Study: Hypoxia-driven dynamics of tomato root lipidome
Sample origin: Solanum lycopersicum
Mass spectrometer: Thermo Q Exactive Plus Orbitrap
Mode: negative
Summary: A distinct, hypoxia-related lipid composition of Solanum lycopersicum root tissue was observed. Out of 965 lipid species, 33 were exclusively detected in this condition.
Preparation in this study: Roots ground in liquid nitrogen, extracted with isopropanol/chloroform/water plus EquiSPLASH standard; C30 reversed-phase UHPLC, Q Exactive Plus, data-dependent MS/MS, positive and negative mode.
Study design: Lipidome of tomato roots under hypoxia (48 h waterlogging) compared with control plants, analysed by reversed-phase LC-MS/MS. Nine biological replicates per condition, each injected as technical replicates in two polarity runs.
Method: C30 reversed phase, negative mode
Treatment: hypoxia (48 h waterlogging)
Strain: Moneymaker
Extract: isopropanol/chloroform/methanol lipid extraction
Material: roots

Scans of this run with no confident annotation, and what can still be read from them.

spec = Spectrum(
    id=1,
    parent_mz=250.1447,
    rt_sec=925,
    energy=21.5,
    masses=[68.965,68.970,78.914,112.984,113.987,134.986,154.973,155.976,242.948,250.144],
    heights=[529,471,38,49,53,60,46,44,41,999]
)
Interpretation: Reads as inorganic or metal-containing ion. This scan alone may not settle the call. (p = 0.78)

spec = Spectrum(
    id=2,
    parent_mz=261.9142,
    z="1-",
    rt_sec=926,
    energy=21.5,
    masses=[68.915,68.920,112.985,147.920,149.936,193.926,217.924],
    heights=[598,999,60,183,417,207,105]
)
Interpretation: Reads as inorganic or metal-containing ion. (p = 0.80)

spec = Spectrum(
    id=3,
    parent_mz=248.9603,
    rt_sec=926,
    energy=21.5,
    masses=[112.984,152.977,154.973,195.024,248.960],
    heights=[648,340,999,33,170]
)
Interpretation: Reads as inorganic or metal-containing ion. (p = 0.80)

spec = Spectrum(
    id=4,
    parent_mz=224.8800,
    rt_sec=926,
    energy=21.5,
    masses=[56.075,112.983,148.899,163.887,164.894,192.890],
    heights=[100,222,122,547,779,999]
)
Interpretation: Reads as inorganic or metal-containing ion. (p = 0.80)

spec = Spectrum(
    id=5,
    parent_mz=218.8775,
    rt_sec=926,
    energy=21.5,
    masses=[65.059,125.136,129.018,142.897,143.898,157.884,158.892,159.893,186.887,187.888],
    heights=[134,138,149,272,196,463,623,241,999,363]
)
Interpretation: Reads as inorganic or metal-containing ion. (p = 0.80)

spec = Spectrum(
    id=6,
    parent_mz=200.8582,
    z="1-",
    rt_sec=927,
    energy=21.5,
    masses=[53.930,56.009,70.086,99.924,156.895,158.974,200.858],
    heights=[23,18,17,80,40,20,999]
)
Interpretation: Reads as inorganic or metal-containing ion. (p = 0.80)

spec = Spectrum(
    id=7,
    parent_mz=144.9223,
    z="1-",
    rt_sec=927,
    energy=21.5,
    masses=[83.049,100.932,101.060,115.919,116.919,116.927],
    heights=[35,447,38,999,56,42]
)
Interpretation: Reads as inorganic or metal-containing ion. (p = 0.80)

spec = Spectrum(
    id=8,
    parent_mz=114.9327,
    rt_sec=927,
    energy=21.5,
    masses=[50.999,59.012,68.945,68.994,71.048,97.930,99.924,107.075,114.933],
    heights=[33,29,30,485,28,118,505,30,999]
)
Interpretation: Reads as inorganic or metal-containing ion. This scan alone may not settle the call. (p = 0.78)

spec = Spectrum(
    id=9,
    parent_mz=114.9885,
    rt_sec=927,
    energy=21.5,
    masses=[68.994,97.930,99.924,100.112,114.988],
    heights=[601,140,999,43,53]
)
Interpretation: Reads as inorganic or metal-containing ion. This scan alone may not settle the call. (p = 0.78) The spectrum may be mixed.

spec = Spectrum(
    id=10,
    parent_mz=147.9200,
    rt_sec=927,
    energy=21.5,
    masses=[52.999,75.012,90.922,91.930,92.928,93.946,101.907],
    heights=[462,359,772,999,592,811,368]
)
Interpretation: Reads as inorganic or metal-containing ion. (p = 0.80)

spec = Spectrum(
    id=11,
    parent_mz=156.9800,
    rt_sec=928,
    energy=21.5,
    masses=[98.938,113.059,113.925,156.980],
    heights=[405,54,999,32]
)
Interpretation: Reads as inorganic or metal-containing ion. (p = 0.80)

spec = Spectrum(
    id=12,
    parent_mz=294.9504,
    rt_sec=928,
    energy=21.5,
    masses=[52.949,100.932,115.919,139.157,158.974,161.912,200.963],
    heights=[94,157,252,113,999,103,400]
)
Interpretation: Reads as inorganic or metal-containing ion. (p = 0.80)

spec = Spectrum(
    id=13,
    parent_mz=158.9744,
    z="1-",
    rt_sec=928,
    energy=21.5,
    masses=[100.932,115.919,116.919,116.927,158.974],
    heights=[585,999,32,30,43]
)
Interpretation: Reads as inorganic or metal-containing ion. (p = 0.80)

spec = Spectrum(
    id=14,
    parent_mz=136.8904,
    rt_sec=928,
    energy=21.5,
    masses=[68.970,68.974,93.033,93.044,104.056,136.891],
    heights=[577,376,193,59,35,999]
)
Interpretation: Reads as inorganic or metal-containing ion. (p = 0.80)

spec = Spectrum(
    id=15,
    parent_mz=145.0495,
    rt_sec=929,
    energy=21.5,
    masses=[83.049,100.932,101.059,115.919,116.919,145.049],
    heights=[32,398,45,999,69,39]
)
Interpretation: Reads as inorganic or metal-containing ion. (p = 0.80) The spectrum may be mixed.
